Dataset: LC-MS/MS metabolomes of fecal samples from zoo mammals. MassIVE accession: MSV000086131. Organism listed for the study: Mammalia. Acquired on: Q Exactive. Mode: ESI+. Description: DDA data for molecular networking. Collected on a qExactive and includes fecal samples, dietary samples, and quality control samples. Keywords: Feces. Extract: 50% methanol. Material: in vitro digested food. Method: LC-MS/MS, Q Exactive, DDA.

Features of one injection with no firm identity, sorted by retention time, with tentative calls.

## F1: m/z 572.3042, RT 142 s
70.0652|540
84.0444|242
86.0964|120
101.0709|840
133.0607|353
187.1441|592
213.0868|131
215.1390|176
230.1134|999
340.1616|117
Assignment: Best ion formula, uncertain: C24H42N7O9+. Another ion of the same compound would help confirm this. Estimated probability 0.51.
Annotated peaks: 70.0652: C4H8N+; 84.0444: C4H6NO+; 86.0964: C5H12N+; 101.0709: C4H9N2O+; 133.0607: C4H9N2O3+; 187.1441: C9H19N2O2+; 213.0868: C9H13N2O4+; 215.1390: C10H19N2O3+; 230.1134: C9H16N3O4+; 340.1616: C14H22N5O5+

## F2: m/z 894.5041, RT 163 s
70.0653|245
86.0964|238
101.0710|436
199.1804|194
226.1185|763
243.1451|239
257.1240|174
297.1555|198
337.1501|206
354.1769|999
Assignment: Low-mass fragments fit 101.0710 C4H9N2O+, 86.0964 C5H12N+, 70.0653 C4H8N+. Possible markers: 86.0964 (leucine or isoleucine immonium), 70.0653 (proline immonium). No confident formula. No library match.

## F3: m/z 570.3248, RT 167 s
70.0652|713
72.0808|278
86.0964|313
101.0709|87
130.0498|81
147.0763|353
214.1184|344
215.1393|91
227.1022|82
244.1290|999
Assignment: Ion C25H44N7O8+, likely [M+H]+ of C25H43N7O8; structure open. Estimated probability 0.74.
Structure candidates for C25H43N7O8 [M+H]+, most likely first: CC(C)CC(N)C(=O)NC(CC(N)=O)C(=O)NC(C(=O)N1CCCC1C(=O)NC(CCC(N)=O)C(=O)O)C(C)C (in silico), p=0.11; CCC(C)C(NC(=O)CNC(=O)CNC(=O)C(N)CCC(N)=O)C(=O)N1CCCC1C(=O)NC(C(=O)O)C(C)C, p=0.08; not listed, p=0.81
Annotated peaks: 70.0652: C4H8N+; 72.0808: C4H10N+; 86.0964: C5H12N+; 101.0709: C4H9N2O+; 130.0498: C5H8NO3+; 147.0763: C5H11N2O3+; 214.1184: C9H16N3O3+; 215.1393: C10H19N2O3+; 227.1022: C10H15N2O4+; 244.1290: C10H18N3O4+

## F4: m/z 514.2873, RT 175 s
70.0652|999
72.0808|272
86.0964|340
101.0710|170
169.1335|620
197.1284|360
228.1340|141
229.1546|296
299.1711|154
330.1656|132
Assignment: Ion C23H40N5O8+, likely [M+H]+ of C23H39N5O8; structure open. Estimated probability 0.75.
Annotated peaks: 70.0652: C4H8N+; 72.0808: C4H10N+; 86.0964: C5H12N+; 101.0710: C4H9N2O+; 169.1335: C9H17N2O+; 197.1284: C10H17N2O2+; 228.1340: C10H18N3O3+; 229.1546: C11H21N2O3+; 299.1711: C13H23N4O4+; 330.1656: C14H24N3O6+ (loss of C9H16N2O2)

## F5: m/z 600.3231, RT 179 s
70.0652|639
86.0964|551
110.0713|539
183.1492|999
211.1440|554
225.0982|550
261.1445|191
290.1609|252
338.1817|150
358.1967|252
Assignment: Best ion formula, uncertain: C27H46N5O10+. Estimated probability 0.80.
Annotated peaks: 70.0652: C4H8N+; 86.0964: C5H12N+; 110.0713: C5H8N3+; 183.1492: C10H19N2O+; 211.1440: C11H19N2O2+; 225.0982: C9H13N4O3+; 261.1445: C11H21N2O5+; 290.1609: C14H20N5O2+; 358.1967: C16H28N3O6+

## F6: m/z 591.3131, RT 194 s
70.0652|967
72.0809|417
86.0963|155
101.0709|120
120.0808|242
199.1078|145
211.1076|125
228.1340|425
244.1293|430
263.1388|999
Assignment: Ion C28H43N6O8+, likely [M+H]+ of C28H42N6O8; structure open. Estimated probability 0.76.
Annotated peaks: 70.0652: C4H8N+; 72.0809: C4H10N+; 86.0963: C5H12N+; 101.0709: C4H9N2O+; 120.0808: C8H10N+; 199.1078: C9H15N2O3+; 211.1076: C10H15N2O3+; 228.1340: C10H18N3O3+; 244.1293: C10H18N3O4+; 263.1388: C14H19N2O3+

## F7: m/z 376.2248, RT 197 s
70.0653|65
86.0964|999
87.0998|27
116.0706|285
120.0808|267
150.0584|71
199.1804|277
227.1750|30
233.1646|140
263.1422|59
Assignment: [M+H]+ of C20H29N3O4; a weak lead is Leu-Phe-Pro, CC(C)CC(N)C(=O)NC(Cc1ccccc1)C(=O)N1CCCC1C(=O)O or something close to it. Estimated probability 0.52.
Structure candidates for C20H29N3O4 [M+H]+, most likely first: Leu-Phe-Pro, CC(C)CC(N)C(=O)NC(Cc1ccccc1)C(=O)N1CCCC1C(=O)O, p=0.25; Ile-Phe-Pro, CCC(C)C(N)C(=O)NC(Cc1ccccc1)C(=O)N1CCCC1C(=O)O, p=0.09; Phe-Leu-Pro, CC(C)CC(NC(=O)C(N)Cc1ccccc1)C(=O)N1CCCC1C(=O)O, p=0.04; Phe-Ile-Pro, CCC(C)C(NC(=O)C(N)Cc1ccccc1)C(=O)N1CCCC1C(=O)O, p=0.04; not listed, p=0.58
Annotated peaks: 70.0653: C4H8N+; 86.0964: C5H12N+; 116.0706: C5H10NO2+; 120.0808: C8H10N+; 199.1804: C11H23N2O+ (loss of C9H7NO3); 233.1646: C14H21N2O+ (loss of C6H9NO3); 263.1422: C19H19O+ (loss of CH11N3O3)

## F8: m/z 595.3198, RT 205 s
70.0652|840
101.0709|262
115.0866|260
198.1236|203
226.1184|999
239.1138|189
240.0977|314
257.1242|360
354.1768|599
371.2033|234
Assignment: Best ion formula, uncertain: C26H43N8O8+. Estimated probability 0.80.
Annotated peaks: 70.0652: C4H8N+; 101.0709: C4H9N2O+; 115.0866: C5H11N2O+; 198.1236: C9H16N3O2+; 226.1184: C10H16N3O3+; 239.1138: C10H15N4O3+; 240.0977: C10H14N3O4+; 257.1242: C10H17N4O4+; 354.1768: C15H24N5O5+; 371.2033: C15H27N6O5+

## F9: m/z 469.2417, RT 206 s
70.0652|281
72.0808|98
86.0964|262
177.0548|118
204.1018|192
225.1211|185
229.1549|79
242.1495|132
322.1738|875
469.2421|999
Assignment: Ion C23H34N4NaO5+, likely [M+Na]+ of C23H34N4O5; structure open. Another ion of the same compound would help confirm this. Estimated probability 0.85.
Annotated peaks: 70.0652: C4H8N+; 72.0808: C4H10N+; 86.0964: C5H12N+; 177.0548: C10H9O3+; 204.1018: C12H14NO2+; 225.1211: C9H18N2NaO3+; 229.1549: C11H21N2O3+; 242.1495: C11H20N3O3+; 322.1738: C14H25N3NaO4+ (loss of C9H9NO); 469.2421: precursor

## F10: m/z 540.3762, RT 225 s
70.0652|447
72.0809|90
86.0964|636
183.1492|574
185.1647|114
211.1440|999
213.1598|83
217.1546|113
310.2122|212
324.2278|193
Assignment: Ion C27H50N5O6+, likely [M+H]+ of C27H49N5O6; structure open. This scan alone may not settle the call. Estimated probability 0.89.
Annotated peaks: 70.0652: C4H8N+; 72.0809: C4H10N+; 86.0964: C5H12N+; 183.1492: C10H19N2O+; 185.1647: C10H21N2O+; 211.1440: C11H19N2O2+; 213.1598: C11H21N2O2+; 217.1546: C10H21N2O3+; 310.2122: C16H28N3O3+; 324.2278: C17H30N3O3+

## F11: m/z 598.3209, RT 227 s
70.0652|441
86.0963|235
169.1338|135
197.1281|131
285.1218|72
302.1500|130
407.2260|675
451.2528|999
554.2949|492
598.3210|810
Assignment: Low-mass fragments fit 169.1338 C9H17N2O+, 86.0963 C5H12N+, 70.0652 C4H8N+. Possible markers: 86.0963 (leucine or isoleucine immonium), 70.0652 (proline immonium). No confident formula. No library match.

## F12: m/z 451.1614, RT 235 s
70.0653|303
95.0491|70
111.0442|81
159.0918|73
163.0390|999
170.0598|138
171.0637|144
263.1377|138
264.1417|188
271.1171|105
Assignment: Low-mass fragments fit 159.0918 C10H11N2+, 111.0442 C6H7O2+, 95.0491 C6H7O+, 70.0653 C4H8N+. Possible markers: 70.0653 (proline immonium). No confident formula. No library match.

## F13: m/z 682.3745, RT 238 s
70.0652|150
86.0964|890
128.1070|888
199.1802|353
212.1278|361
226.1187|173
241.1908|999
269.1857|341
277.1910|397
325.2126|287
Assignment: Low-mass fragments fit 128.1070 C7H14NO+, 86.0964 C5H12N+, 70.0652 C4H8N+. Possible markers: 86.0964 (leucine or isoleucine immonium), 70.0652 (proline immonium). No confident formula. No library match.

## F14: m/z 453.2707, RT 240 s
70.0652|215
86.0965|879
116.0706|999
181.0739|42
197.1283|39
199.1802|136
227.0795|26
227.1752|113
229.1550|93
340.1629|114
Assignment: Ion C22H37N4O6+, likely [M+H]+ of C22H36N4O6; structure open. Estimated probability 0.79.
Annotated peaks: 70.0652: C4H8N+; 86.0965: C5H12N+; 116.0706: C5H10NO2+; 199.1802: C11H23N2O+; 227.1752: C12H23N2O2+; 229.1550: C11H21N2O3+; 340.1629: C16H24N2O6+•

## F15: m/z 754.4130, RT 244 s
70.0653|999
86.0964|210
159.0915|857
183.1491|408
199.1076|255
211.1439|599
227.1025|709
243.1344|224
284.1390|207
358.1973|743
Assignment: Best ion formula, uncertain: C38H56N7O9+. Estimated probability 0.71.
Structure candidates for C38H55N7O9 [M+H]+, most likely first: CCC(C)C(NC(=O)C(CC(C)C)NC(=O)C(Cc1c[nH]c2ccccc12)NC(=O)C1CCCN1C(=O)C1CCCN1C(=O)CCC(N)C(=O)O)C(=O)O (in silico), p=0.11; not listed, p=0.89
Annotated peaks: 70.0653: C4H8N+; 86.0964: C5H12N+; 159.0915: C10H11N2+; 183.1491: C10H19N2O+; 199.1076: C9H15N2O3+; 211.1439: C11H19N2O2+; 227.1025: C10H15N2O4+; 284.1390: C16H18N3O2+

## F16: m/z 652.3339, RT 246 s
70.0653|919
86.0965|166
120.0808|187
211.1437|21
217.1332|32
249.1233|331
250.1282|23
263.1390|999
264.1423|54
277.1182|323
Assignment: Best ion formula, uncertain: C34H46N5O8+. Estimated probability 0.71.
Annotated peaks: 70.0653: C4H8N+; 86.0965: C5H12N+; 120.0808: C8H10N+; 249.1233: C13H17N2O3+; 263.1390: C14H19N2O3+; 277.1182: C14H17N2O4+

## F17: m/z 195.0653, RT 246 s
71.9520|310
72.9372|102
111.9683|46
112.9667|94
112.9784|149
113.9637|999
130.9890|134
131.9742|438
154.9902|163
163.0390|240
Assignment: Best ion formula, uncertain: C10H11O4+. Much of the strong signal is not assigned to this ion.

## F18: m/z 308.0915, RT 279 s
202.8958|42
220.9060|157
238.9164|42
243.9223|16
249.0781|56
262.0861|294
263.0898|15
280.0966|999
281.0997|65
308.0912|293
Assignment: Ion C18H14NO4+, likely [M+H]+ of C18H13NO4; structure open. Estimated probability 0.81.
Annotated peaks: 262.0861: C17H12NO2+ (loss of CH2O2); 280.0966: C17H14NO3+ (loss of CO); 308.0912: precursor

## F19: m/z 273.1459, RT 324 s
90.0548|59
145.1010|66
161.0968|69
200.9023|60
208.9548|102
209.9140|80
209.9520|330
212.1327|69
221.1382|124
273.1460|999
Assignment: Best ion formula, uncertain: C15H22NaO3+. Another ion of the same compound would help confirm this.

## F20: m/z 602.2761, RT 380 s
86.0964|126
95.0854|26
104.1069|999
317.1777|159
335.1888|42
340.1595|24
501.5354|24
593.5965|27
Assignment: Low-mass fragments fit 104.1069 C5H14NO+, 86.0964 C5H12N+. Possible markers: 104.1069 (choline). No confident formula. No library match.

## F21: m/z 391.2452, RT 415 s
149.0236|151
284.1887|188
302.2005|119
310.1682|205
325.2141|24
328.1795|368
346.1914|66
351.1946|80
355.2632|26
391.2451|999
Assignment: The ion is C21H36NaO5+. Another ion of the same compound would help confirm this.

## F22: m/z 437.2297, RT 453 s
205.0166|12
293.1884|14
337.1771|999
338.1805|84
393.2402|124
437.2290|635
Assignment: Best ion formula, uncertain: C25H34NaO5+. Estimated probability 0.66.
Annotated peaks: 337.1771: C20H26NaO3+ (loss of C5H8O2); 393.2402: C24H34NaO3+ (loss of CO2); 437.2290: precursor

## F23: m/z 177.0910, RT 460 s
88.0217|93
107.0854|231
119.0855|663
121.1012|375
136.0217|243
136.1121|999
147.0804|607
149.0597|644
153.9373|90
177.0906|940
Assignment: The ion is C11H13O2+. Estimated probability 0.91.
Annotated peaks: 107.0854: C8H11+ (loss of C3H2O2); 119.0855: C9H11+ (loss of C2H2O2); 121.1012: C9H13+ (loss of C2O2); 147.0804: C10H11O+ (loss of CH2O); 149.0597: C9H9O2+ (loss of C2H4); 177.0906: precursor

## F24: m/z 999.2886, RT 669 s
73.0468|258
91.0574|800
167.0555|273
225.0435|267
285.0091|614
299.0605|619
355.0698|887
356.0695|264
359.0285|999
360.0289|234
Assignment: Reads as siloxane background ion. Estimated probability 0.95.
